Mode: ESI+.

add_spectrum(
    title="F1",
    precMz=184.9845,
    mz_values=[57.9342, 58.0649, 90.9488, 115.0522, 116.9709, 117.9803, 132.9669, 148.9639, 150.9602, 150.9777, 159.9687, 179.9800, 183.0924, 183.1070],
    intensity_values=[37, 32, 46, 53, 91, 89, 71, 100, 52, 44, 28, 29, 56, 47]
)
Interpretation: Likely inorganic or metal-containing ion. Confidence 0.65. Eluted at 947 s.

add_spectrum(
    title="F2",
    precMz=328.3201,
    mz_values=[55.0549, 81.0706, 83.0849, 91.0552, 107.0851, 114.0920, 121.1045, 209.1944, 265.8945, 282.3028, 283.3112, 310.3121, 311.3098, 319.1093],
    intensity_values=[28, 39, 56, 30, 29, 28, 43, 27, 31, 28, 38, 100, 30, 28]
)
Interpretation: Ion formula C20H42NO2+; adduct and structure open. Much of the strong signal is not assigned to this ion. Eluted at 602 s.

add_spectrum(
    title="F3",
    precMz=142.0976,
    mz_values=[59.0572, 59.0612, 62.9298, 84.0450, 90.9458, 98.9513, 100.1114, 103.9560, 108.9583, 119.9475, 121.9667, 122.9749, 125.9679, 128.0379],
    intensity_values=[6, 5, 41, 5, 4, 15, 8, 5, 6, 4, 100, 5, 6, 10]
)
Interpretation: Unknown. Eluted at 801 s.

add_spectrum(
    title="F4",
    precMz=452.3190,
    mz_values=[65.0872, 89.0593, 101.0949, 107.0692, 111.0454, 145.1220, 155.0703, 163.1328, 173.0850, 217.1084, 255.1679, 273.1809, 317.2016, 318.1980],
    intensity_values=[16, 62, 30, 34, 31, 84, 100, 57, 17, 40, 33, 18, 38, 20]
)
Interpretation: Ion formula C22H46NO8+; adduct and structure open. A better scan would help confirm this. Eluted at 734 s.

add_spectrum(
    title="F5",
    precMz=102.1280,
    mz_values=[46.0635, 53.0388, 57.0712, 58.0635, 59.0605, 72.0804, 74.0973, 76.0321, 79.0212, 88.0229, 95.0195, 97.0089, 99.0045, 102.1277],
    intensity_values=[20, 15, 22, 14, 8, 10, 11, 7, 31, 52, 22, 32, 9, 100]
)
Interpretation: Ion formula C6H16N+; adduct and structure open. A better scan would help confirm this. Much of the strong signal is not assigned to this ion. Eluted at 29 s.

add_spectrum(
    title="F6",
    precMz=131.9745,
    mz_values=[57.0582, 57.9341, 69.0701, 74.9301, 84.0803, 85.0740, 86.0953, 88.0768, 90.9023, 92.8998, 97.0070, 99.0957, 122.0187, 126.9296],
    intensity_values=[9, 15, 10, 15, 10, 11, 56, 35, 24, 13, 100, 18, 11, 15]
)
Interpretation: Not annotated. Eluted at 479 s.

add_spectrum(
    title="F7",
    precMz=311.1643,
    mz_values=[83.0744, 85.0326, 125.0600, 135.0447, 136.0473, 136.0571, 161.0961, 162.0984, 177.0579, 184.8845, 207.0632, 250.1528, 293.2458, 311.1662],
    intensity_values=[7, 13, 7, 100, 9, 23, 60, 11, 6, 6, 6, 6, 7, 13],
    ann=["", "", "C7H9O2+", "C8H7O2+", "", "", "C11H13O+", "", "", "", "", "", "", "precursor"]
)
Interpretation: [M+H]+ of C20H22O3; best candidate, uncertain: Avobenzone, COc1ccc(C(=O)CC(=O)c2ccc(C(C)(C)C)cc2)cc1. Class: Linear 1,3-diarylpropanoids. Confidence 0.56. Eluted at 594 s.
Structure candidates for C20H22O3 [M+H]+, most likely first: Avobenzone, COc1ccc(C(=O)CC(=O)c2ccc(C(C)(C)C)cc2)cc1 (56%); 1-(4-tert-butylphenyl)-3-(3-methoxyphenyl)propane-1,3-dione, COc1cccc(C(=O)CC(=O)c2ccc(C(C)(C)C)cc2)c1 (5%); 1-(3-tert-butylphenyl)-3-(4-methoxyphenyl)propane-1,3-dione, COc1ccc(C(=O)CC(=O)c2cccc(C(C)(C)C)c2)cc1 (4%); none of these (35%)

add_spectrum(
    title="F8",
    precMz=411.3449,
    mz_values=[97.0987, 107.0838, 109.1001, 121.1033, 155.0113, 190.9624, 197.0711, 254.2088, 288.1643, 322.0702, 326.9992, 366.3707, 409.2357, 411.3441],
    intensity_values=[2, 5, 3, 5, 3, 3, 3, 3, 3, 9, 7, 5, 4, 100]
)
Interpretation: Not annotated. Eluted at 675 s.

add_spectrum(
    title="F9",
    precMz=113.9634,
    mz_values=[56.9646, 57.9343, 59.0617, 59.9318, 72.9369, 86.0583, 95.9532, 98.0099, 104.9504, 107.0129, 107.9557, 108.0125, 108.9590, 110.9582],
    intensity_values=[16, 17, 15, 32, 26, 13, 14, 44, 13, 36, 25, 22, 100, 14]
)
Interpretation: Likely inorganic or metal-containing ion. Confidence 0.65. Eluted at 545 s.

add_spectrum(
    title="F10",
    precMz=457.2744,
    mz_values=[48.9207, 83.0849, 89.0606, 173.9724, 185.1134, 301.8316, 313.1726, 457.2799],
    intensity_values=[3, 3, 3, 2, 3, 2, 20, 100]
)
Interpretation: Unassigned. Eluted at 904 s.

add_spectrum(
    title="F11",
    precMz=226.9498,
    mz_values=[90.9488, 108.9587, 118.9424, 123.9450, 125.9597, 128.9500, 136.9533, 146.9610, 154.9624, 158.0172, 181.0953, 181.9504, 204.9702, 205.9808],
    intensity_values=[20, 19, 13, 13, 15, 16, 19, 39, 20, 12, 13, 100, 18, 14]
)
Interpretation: Likely inorganic or metal-containing ion. Confidence 0.65. Eluted at 41 s.

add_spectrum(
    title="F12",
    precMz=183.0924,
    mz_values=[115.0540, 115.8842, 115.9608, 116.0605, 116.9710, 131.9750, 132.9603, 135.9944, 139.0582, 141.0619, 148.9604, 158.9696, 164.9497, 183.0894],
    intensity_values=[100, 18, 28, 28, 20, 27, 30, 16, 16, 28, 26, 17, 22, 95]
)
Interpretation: Unassigned. Eluted at 691 s.

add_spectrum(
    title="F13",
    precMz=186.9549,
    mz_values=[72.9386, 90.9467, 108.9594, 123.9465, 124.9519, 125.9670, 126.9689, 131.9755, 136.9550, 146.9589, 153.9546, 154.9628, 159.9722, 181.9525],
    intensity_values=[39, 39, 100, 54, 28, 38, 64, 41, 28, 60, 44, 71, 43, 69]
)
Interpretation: Likely inorganic or metal-containing ion. Confidence 0.65. Eluted at 328 s.

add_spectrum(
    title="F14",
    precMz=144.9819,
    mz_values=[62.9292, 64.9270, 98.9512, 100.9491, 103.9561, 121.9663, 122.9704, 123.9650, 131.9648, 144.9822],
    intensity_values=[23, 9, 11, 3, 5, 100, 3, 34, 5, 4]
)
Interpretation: Likely inorganic or metal-containing ion. Confidence 0.80. Eluted at 824 s.

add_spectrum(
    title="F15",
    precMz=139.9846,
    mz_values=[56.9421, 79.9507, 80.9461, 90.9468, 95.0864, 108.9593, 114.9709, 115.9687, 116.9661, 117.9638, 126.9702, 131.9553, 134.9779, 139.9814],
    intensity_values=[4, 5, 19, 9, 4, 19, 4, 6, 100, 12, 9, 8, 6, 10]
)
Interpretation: Likely inorganic or metal-containing ion. Confidence 0.80. Eluted at 96 s.

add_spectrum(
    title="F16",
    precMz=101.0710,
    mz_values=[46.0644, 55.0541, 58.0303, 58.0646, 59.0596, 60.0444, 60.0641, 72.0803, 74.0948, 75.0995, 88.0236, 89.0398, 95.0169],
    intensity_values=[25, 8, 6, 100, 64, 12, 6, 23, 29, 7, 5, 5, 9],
    ann=["C2H8N+ loss of C2HNO", "", "", "C3H8N+ loss of HNCO", "C2H7N2+ loss of C2H2O", "C2H6NO+ loss of C2H3N", "", "", "", "", "", "", ""]
)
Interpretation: Ion C4H9N2O+, likely [M+H]+ of C4H8N2O; structure open. Confidence 0.82. Eluted at 658 s.

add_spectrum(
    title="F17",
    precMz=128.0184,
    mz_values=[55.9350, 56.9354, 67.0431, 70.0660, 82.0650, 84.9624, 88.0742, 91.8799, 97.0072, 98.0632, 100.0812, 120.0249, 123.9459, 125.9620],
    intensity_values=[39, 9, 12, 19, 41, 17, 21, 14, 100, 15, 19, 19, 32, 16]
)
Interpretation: No confident match or formula. Eluted at 193 s.

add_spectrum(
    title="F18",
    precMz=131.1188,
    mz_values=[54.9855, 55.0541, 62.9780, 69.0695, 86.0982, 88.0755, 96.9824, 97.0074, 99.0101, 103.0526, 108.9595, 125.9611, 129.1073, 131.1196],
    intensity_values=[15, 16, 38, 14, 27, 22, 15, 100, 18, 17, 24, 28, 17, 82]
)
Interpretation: Mass differences fit CH3NO to 86.0982. Eluted at 515 s.

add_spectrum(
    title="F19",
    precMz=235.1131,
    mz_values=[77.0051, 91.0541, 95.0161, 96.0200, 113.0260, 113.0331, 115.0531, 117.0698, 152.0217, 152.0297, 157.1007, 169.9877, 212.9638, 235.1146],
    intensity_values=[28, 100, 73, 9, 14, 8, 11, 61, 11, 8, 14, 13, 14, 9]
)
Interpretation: No confident match or formula. Eluted at 451 s.

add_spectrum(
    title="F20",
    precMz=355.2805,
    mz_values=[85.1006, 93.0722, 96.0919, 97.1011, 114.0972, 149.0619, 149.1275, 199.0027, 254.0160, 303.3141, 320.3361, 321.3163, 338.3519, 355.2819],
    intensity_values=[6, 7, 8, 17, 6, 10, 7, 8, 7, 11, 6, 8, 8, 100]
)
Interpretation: No annotation. Eluted at 615 s.

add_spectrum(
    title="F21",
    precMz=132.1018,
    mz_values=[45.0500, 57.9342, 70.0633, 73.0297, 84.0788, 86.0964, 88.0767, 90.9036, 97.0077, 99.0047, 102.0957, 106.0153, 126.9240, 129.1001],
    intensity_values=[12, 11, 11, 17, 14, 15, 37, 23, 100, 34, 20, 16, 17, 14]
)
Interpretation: Ion C6H14NO2+, likely [M+H]+ of C6H13NO2; structure open. Much of the strong signal is not assigned to this ion. Eluted at 318 s.

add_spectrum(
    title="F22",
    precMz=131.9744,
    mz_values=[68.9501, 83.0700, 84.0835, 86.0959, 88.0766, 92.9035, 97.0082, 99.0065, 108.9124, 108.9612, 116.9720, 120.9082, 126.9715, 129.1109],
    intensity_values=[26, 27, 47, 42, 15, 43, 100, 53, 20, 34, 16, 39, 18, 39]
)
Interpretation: No annotation. Eluted at 530 s.

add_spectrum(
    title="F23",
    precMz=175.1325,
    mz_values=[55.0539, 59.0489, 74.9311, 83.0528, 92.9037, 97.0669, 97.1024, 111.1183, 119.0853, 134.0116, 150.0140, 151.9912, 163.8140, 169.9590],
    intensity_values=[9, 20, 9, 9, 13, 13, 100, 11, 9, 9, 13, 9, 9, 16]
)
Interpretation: Tentative composition C9H19O3+. Eluted at 524 s.

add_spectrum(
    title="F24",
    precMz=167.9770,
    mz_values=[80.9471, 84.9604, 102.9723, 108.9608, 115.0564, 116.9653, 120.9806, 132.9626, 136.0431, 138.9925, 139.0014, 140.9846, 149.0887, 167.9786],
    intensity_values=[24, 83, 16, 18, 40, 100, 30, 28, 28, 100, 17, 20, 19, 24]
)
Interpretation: Unknown. Eluted at 232 s.

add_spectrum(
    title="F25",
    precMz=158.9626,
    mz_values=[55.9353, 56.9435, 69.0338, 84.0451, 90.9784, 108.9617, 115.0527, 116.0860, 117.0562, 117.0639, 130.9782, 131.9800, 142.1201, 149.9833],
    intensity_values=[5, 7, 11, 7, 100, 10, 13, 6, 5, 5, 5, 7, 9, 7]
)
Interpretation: No confident match or formula. Eluted at 781 s.

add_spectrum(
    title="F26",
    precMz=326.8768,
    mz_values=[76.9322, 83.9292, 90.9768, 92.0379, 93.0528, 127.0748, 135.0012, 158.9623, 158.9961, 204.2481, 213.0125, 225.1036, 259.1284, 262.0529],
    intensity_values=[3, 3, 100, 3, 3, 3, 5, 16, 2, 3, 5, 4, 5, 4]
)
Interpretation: Probably not a sample metabolite as such: salt cluster ion, C2H6O6Cl2Na4K+. Confidence 0.96. Eluted at 956 s.

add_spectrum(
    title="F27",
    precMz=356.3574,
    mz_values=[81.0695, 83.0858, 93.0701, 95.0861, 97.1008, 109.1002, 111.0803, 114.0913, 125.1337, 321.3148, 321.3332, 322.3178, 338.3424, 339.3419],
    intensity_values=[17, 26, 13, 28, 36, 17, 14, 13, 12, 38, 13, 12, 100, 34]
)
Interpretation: No annotation. Eluted at 626 s.

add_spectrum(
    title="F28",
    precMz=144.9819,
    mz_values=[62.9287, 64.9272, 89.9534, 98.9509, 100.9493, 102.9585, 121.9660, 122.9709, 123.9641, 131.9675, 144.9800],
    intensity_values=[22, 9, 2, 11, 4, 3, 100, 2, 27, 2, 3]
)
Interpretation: Likely inorganic or metal-containing ion. Confidence 0.80. Eluted at 800 s.

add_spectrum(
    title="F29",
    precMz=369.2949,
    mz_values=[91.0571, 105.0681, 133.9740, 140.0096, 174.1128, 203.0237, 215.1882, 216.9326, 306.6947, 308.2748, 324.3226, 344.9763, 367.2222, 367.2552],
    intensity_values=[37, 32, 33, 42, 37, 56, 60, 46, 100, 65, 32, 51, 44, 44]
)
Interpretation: No annotation. Eluted at 631 s.

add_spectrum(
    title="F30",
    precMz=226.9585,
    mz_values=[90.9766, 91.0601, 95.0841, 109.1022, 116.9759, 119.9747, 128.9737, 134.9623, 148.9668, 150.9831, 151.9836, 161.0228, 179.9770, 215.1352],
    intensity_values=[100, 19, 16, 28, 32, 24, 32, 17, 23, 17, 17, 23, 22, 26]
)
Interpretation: Likely inorganic or metal-containing ion. Confidence 0.65. Eluted at 841 s.

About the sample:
MS platform: UHPLC-ESI-MS qTof
Run type: blank
Data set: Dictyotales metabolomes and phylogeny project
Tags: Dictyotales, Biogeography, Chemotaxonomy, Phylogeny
